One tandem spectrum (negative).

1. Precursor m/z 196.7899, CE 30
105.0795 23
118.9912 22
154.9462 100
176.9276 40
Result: Reads as inorganic or metal-containing ion. Estimated probability 0.65. Elutes at 414 s.

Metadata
Organism: Homo sapiens
Mass spectrometer: Thermo Q Exactive Plus Orbitrap
Preparation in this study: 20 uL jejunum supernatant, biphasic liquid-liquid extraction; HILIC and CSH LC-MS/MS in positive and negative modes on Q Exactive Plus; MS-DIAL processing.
Time: time point 3
Method: CSH, negative mode
Material: jejunum lumen supernatant
This injection: factor: Time point 3
Dataset: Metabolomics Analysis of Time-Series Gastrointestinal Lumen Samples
